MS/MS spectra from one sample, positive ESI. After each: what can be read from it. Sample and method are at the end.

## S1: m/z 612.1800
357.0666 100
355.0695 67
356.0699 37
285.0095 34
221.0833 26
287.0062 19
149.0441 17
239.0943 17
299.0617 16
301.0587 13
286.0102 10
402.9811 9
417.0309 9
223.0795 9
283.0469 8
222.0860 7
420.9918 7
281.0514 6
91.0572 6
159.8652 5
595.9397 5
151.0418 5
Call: Likely siloxane background ion. This scan alone may not settle the call. RT = 1.6 min

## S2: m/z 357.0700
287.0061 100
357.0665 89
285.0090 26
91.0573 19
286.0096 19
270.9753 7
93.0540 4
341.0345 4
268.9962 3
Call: Tentative formulas, best first: C18H14FN2O3S+, score 0.20. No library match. RT = 2.2 min

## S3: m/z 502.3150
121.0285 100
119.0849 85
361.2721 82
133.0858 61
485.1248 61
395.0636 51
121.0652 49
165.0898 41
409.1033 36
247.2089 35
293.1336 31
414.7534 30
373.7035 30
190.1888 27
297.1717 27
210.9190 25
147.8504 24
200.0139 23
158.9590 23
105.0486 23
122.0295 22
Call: Tentative composition C29H44NO6+. RT = 1.5 min

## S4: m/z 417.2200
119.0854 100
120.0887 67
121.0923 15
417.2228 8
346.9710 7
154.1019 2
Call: By mass alone: 119.0854 C9H11+. Tentative formulas, best first: C23H33N2O3S+, score 0.22. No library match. RT = 1.9 min

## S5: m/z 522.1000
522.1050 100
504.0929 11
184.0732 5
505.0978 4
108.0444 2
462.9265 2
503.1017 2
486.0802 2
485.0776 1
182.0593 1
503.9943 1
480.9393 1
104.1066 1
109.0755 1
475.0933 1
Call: Precursor loses 2 H2O to 486.0802. Tentative formulas, best first: C19H17FN7O10+, score 0.66; C29H18FN3O4P+, score 0.16; C30H18ClFN3O3+, score 0.15. Under C19H17FN7O10+: assigned ions: 504.0929 C19H15FN7O9+, 486.0802 C19H13FN7O8+, 109.0755 C6H9N2+, 108.0444 C6H6NO+. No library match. RT = 2.8 min

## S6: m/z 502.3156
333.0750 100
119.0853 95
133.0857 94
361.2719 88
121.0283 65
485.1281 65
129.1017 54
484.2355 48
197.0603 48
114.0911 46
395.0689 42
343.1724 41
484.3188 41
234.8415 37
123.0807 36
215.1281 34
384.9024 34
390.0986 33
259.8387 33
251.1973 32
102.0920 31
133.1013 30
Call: Tentative composition C29H44NO6+. This scan alone may not settle the call. RT = 0.4 min

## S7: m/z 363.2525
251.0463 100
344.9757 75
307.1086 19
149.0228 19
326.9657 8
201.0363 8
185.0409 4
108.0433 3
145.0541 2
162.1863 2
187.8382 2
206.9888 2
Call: Tentative composition C22H35O4+. Much of the strong signal is not assigned to this ion. RT = 1.5 min

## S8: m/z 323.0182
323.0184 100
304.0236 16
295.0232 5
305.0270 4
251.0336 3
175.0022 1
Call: Tentative composition C9H13N2O7P2+. This scan alone may not settle the call. RT = 2.6 min

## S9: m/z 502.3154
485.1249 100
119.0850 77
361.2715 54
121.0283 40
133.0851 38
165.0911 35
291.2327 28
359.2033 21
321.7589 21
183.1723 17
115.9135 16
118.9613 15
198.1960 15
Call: Tentative composition C29H44NO6+. This scan alone may not settle the call. RT = 2.6 min.
Peaks:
  m/z 361.2715 C23H37O3+
  m/z 291.2327 C19H31O2+
  m/z 165.0911 C10H13O2+
  m/z 121.0283 C7H5O2+
  m/z 119.0850 C9H11+

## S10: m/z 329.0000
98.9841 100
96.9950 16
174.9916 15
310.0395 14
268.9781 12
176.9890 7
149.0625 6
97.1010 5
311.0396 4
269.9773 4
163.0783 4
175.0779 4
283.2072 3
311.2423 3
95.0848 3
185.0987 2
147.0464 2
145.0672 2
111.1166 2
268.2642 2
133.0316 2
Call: Tentative composition C10H14KN2O4S2+. RT = 1.6 min.
Candidates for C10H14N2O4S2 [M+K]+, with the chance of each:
  sultiame, NS(=O)(=O)c1ccc(N2CCCCS2(=O)=O)cc1 (43%)
  none of these (57%)
Peaks:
  m/z 176.9890 C6H6KN2S+
  m/z 149.0625 C6H13O2S+
  m/z 98.9841 C2H4KO2+
  m/z 97.1010 C7H13+
  m/z 96.9950 CH5O3S+

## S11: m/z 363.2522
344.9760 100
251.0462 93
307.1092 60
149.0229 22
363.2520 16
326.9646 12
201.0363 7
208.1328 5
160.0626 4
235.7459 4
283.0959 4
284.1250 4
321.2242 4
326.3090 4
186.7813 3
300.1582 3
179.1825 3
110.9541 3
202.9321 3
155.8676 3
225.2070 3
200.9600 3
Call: Tentative composition C22H35O4+. Much of the strong signal is not assigned to this ion. RT = 2.7 min

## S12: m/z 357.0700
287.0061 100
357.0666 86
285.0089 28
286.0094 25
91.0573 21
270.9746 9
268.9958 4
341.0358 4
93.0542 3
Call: Tentative formulas, best first: C18H14FN2O3S+, score 0.12. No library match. RT = 1.1 min

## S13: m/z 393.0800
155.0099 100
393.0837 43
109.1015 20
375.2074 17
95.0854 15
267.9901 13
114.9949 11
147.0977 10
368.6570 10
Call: By mass alone: 109.1015 C8H13+, 95.0854 C7H11+. Formula: undetermined. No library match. RT = 1.7 min

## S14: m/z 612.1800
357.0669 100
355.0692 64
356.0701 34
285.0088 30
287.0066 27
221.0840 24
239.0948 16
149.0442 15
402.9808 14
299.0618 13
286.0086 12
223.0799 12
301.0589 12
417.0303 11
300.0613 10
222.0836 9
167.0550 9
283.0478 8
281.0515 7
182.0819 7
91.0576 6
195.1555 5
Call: Likely siloxane background ion. This scan alone may not settle the call. RT = 2.7 min

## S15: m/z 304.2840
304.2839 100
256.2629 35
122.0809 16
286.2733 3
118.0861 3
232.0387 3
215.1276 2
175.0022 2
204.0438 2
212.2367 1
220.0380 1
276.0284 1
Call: [M+H]+ of C17H37NO3; a weak lead is N,N-bis(2-hydroxyethyl)tridecan-1-amine oxide, CCCCCCCCCCCCC[N+]([O-])(CCO)CCO or something close to it. RT = 0.8 min.
Candidates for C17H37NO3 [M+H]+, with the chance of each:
  N,N-bis(2-hydroxyethyl)tridecan-1-amine oxide, CCCCCCCCCCCCC[N+]([O-])(CCO)CCO (39%)
  none of these (61%)
Peaks:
  m/z 304.2839 C17H38NO3+ (precursor)
  m/z 286.2733 C17H36NO2+ (H2O lost)
  m/z 256.2629 C16H34NO+ (CH4O2 lost)
  m/z 122.0809 C4H12NO3+
  m/z 118.0861 C5H12NO2+

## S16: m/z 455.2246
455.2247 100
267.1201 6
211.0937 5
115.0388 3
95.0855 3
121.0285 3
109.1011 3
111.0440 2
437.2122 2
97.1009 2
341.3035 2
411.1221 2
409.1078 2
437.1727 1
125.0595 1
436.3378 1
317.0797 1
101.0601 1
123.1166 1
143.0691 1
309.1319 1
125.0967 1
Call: Tentative composition C21H36NaO9+. RT = 0.5 min.
Peaks:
  m/z 455.2247 C21H36NaO9+ (precursor)
  m/z 437.2122 C21H34NaO8+ (H2O lost)
  m/z 309.1319 C14H22NaO6+
  m/z 267.1201 C12H20NaO5+
  m/z 211.0937 C9H16NaO4+
  m/z 125.0967 C8H13O+
  m/z 125.0595 C7H9O2+
  m/z 123.1166 C9H15+
  m/z 121.0285 C7H5O2+
  m/z 115.0388 C5H7O3+
  m/z 111.0440 C6H7O2+
  m/z 109.1011 C8H13+
  m/z 101.0601 C5H9O2+
  m/z 97.1009 C7H13+
  m/z 95.0855 C7H11+

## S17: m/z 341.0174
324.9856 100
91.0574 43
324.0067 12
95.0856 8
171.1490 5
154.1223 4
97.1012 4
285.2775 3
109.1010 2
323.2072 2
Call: By mass alone: 95.0856 C7H11+. Tentative formulas, best first: C14H14ClN2O2S2+, score 0.38. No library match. RT = 1.0 min

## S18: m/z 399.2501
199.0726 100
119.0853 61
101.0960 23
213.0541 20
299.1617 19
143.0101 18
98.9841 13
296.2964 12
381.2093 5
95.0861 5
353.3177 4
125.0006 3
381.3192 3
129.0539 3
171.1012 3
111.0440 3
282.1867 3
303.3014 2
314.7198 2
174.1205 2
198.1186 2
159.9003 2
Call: [M+H]+ of C18H39O7P; best candidate, uncertain: Tri(butoxyethyl)phosphate, CCCCOCCOP(=O)(OCCOCCCC)OCCOCCCC. RT = 0.9 min.
Candidates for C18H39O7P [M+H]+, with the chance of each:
  Tri(butoxyethyl)phosphate, CCCCOCCOP(=O)(OCCOCCCC)OCCOCCCC (62%)
  tris[1-(2-methylpropoxy)ethyl] phosphate, CC(C)COC(C)OP(=O)(OC(C)OCC(C)C)OC(C)OCC(C)C (5%)
  tris[2-(2-methylpropoxy)ethyl] phosphate, CC(C)COCCOP(=O)(OCCOCC(C)C)OCCOCC(C)C (3%)
  none of these (30%)
Peaks:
  m/z 299.1617 C12H28O6P+
  m/z 199.0726 C6H16O5P+
  m/z 143.0101 C2H8O5P+
  m/z 119.0853 C9H11+
  m/z 101.0960 C6H13O+
  m/z 98.9841 H4O4P+
  m/z 95.0861 C7H11+

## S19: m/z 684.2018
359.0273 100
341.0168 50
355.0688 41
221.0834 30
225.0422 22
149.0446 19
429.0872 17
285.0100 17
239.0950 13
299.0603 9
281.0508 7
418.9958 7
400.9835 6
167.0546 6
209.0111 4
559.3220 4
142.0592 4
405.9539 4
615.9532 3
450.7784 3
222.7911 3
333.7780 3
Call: Likely siloxane background ion. RT = 1.0 min

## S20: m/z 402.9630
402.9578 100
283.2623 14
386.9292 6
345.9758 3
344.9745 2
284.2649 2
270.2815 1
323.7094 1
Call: Likely inorganic or metal-containing ion. This scan alone may not settle the call. RT = 1.4 min

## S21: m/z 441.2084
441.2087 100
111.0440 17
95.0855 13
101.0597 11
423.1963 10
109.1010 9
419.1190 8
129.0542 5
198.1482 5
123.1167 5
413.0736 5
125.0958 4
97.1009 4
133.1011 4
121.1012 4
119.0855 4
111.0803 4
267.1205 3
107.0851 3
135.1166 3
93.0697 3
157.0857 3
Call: By mass alone: 157.0857 C8H13O3+, 135.1166 C10H15+, 133.1011 C10H13+, 123.1167 C9H15+, 121.1012 C9H13+, 119.0855 C9H11+, 111.0803 C7H11O+, 111.0440 C6H7O2+, 109.1010 C8H13+, 107.0851 C8H11+, 101.0597 C5H9O2+, 97.1009 C7H13+, 95.0855 C7H11+, 93.0697 C7H9+. Formula: undetermined. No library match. RT = 0.5 min

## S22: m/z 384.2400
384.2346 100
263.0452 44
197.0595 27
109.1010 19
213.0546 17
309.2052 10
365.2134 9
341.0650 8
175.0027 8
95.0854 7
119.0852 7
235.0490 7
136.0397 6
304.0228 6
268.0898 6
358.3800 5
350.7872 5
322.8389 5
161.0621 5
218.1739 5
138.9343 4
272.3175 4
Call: By mass alone: 119.0852 C9H11+, 109.1010 C8H13+, 95.0854 C7H11+. Formula: undetermined. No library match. RT = 0.7 min

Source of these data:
Source: Homo sapiens
Acquired on: LTQ Orbitrap Velos
Study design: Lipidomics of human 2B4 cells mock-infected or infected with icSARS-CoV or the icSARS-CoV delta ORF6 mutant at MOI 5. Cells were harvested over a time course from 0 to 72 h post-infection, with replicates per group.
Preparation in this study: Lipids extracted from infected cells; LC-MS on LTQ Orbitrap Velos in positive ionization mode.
Strain: 2B4
Material: cells
Dose: MOI 5
Method: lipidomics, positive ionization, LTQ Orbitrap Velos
Treatment: icSARS-CoV delta ORF6 mutant infection
Time: 12 h post-infection
Project: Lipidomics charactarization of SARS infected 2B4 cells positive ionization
Tags: proteomics
